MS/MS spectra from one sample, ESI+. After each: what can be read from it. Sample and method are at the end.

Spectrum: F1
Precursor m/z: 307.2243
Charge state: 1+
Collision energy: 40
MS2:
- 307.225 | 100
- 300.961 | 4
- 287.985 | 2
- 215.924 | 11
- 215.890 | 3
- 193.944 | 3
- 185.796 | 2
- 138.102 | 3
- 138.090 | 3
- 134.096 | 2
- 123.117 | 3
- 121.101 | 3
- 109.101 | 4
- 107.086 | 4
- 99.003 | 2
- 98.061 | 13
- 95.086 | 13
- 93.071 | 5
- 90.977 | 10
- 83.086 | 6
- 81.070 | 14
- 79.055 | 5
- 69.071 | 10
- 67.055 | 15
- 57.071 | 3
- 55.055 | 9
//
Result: Fragments with one fitting formula: 98.061 C5H8NO+, 95.086 C7H11+, 83.086 C6H11+, 81.070 C6H9+, 79.055 C6H7+, 69.071 C5H9+, 67.055 C5H7+, 55.055 C4H7+. tR 8.5 min.

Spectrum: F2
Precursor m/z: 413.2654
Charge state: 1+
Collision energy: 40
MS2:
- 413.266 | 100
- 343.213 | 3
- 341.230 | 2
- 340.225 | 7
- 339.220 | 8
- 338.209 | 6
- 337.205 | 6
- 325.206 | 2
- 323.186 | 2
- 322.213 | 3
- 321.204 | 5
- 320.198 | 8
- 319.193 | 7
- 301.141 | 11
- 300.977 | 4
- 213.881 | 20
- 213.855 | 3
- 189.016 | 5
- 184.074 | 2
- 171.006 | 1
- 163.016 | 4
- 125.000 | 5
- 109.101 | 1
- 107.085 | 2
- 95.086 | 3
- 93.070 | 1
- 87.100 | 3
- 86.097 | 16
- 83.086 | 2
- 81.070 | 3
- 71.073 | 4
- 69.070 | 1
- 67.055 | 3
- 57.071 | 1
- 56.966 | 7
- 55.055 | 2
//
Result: Fragments with one fitting formula: 107.085 C8H11+, 95.086 C7H11+, 86.097 C5H12N+, 83.086 C6H11+, 81.070 C6H9+, 69.070 C5H9+, 67.055 C5H7+, 55.055 C4H7+. tR 8.5 min.

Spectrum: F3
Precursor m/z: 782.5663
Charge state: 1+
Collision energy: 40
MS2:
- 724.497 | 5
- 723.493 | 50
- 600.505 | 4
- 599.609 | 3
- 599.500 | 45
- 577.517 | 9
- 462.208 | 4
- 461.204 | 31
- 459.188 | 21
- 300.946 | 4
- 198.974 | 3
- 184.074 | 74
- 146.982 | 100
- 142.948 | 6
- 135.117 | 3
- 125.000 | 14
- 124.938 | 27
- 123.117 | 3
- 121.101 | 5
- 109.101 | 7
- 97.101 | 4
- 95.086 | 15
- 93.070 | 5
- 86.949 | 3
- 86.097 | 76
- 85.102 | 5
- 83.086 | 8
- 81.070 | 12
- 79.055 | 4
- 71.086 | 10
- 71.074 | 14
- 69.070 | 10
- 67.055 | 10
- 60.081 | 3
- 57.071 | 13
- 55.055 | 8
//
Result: Neutral losses: C3H9N to 723.493. Assigned ions: 146.982 C2H5NaO4P+, 86.097 C5H12N+. Ion formula probably C42H82NNaO8P+. Likely class: Glycerophospholipids. Estimated probability 0.64. tR 8.5 min.

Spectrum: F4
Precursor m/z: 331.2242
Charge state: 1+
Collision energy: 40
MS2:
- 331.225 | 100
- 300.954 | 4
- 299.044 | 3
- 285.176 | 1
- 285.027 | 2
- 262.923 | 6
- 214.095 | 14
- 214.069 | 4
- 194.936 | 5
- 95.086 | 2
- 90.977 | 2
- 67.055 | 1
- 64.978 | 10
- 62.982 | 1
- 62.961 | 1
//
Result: Ion formula C19H32NaO3+; adduct and structure open. Another ion of the same compound would help confirm this. tR 8.5 min.

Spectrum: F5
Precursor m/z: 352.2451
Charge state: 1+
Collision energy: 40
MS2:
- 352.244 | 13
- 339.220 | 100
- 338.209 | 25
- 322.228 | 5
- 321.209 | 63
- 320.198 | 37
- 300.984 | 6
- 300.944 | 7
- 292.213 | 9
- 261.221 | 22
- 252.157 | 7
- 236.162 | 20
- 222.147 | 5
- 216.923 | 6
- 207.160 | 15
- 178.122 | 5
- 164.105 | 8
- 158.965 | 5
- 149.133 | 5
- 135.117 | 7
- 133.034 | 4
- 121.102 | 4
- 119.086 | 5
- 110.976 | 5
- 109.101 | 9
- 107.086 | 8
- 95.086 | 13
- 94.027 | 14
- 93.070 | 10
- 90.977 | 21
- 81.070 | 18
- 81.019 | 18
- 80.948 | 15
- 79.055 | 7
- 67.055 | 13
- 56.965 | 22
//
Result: Ion formula probably C18H35NNaO4+. Another ion of the same compound would help confirm this. tR 8.5 min.

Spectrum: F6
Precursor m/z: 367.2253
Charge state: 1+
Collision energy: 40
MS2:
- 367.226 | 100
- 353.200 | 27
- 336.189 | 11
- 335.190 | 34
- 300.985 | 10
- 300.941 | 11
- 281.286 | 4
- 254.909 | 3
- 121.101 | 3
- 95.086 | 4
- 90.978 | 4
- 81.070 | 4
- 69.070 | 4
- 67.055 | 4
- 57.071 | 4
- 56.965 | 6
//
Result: Fragments with one fitting formula: 121.101 C9H13+, 95.086 C7H11+, 81.070 C6H9+, 69.070 C5H9+, 67.055 C5H7+, 57.071 C4H9+. The spectrum may be mixed. tR 8.5 min.

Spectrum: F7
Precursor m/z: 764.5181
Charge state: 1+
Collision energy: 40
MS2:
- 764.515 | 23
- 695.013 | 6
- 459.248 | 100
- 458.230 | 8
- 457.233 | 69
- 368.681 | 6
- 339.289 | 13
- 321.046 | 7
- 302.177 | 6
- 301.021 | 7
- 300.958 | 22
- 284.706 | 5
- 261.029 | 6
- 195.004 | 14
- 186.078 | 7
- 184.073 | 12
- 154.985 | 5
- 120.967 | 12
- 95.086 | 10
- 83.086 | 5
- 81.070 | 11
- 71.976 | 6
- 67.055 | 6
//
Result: Fragments with one fitting formula: 95.086 C7H11+, 83.086 C6H11+, 81.070 C6H9+, 67.055 C5H7+. tR 8.5 min.

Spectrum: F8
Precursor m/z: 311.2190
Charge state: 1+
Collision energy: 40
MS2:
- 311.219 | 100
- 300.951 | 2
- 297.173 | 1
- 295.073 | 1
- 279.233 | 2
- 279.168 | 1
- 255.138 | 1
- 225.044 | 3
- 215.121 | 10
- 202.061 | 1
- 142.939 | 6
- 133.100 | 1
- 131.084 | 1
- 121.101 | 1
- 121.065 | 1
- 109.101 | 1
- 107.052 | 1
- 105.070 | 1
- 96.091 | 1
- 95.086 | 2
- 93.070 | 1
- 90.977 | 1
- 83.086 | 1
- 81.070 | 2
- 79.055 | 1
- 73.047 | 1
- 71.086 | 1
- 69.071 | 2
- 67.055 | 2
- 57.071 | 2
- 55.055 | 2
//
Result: Ion formula probably C16H32NaO4+. A better scan would help confirm this. tR 8.5 min.

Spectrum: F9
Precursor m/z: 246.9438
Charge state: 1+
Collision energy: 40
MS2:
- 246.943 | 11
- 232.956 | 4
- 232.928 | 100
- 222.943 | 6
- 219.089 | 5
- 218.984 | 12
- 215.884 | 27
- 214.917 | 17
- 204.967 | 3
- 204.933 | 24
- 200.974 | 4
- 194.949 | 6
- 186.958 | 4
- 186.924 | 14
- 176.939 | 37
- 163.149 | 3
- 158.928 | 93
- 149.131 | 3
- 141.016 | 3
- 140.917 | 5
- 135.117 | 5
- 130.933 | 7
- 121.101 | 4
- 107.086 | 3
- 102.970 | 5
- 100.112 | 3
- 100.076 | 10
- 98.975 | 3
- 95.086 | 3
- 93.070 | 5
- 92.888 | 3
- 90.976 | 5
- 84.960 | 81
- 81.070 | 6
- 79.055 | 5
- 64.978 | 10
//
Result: Likely inorganic or metal-containing ion. Estimated probability 0.80. tR 8.5 min.

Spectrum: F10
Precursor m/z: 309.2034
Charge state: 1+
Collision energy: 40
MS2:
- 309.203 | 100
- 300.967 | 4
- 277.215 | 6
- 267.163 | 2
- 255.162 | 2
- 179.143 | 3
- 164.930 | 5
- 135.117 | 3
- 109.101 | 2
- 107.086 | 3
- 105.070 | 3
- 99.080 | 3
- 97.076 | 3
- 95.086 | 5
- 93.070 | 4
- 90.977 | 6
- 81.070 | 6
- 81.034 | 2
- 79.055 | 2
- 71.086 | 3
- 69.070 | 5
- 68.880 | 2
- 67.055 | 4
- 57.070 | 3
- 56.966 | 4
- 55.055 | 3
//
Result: Ion formula probably C16H30NaO4+. The call may need more than this one scan. Estimated probability 0.83. tR 8.5 min.

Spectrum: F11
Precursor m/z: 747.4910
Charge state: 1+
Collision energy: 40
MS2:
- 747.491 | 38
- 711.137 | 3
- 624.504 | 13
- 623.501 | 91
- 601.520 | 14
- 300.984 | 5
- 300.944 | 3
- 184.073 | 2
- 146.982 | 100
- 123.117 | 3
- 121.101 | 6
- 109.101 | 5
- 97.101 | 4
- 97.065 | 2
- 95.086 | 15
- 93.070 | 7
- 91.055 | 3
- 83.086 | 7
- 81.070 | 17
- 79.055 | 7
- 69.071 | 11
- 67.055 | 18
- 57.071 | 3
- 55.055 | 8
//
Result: Fragments with one fitting formula: 95.086 C7H11+, 93.070 C7H9+, 83.086 C6H11+, 81.070 C6H9+, 79.055 C6H7+, 69.071 C5H9+, 67.055 C5H7+, 55.055 C4H7+. Candidate ion formulas, none certain: C41H73NaO8P+, score 0.23. tR 8.5 min.

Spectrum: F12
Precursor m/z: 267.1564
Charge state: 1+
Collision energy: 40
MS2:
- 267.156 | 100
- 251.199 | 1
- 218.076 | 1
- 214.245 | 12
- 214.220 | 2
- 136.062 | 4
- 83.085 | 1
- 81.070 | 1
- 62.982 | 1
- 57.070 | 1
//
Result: Ion formula C13H24NaO4+; adduct and structure open. A better scan would help confirm this. tR 8.5 min.

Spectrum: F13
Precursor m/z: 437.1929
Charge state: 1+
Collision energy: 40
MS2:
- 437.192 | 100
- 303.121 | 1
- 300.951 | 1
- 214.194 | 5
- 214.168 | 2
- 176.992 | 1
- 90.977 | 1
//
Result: Ion formula probably C24H30NaO6+. tR 8.5 min.

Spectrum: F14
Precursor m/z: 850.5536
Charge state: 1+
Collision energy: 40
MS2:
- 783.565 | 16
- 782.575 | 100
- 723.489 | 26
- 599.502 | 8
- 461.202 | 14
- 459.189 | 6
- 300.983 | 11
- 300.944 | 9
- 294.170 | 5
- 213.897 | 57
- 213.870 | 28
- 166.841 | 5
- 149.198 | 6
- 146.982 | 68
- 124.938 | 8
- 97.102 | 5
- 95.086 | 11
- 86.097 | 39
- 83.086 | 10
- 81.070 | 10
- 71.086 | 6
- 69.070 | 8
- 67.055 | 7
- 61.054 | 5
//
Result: Fragments with one fitting formula: 97.102 C7H13+, 95.086 C7H11+, 86.097 C5H12N+, 83.086 C6H11+, 81.070 C6H9+, 71.086 C5H11+, 69.070 C5H9+, 67.055 C5H7+. tR 8.5 min.

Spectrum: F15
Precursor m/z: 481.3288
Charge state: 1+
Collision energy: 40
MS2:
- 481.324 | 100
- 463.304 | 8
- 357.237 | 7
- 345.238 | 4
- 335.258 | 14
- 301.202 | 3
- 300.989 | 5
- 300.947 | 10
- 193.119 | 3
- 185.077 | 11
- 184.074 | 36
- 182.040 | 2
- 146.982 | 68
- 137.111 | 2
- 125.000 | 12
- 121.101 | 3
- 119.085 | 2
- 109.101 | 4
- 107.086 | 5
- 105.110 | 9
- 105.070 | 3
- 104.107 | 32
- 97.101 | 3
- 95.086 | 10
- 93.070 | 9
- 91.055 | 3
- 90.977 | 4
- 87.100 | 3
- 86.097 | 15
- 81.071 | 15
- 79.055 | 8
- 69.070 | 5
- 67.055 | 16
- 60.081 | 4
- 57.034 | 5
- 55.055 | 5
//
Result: Fragments with one fitting formula: 104.107 C5H14NO+, 95.086 C7H11+, 93.070 C7H9+, 86.097 C5H12N+, 81.071 C6H9+, 79.055 C6H7+, 69.070 C5H9+, 67.055 C5H7+. The spectrum may be mixed. tR 8.5 min.

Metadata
Sample origin: Triticum aestivum
Acquired on: Thermo Q Exactive HF-X Orbitrap
Extract: 80% methanol
Strain: Zhoumai 22
Method: positive polarity, C18
Material: grain
Run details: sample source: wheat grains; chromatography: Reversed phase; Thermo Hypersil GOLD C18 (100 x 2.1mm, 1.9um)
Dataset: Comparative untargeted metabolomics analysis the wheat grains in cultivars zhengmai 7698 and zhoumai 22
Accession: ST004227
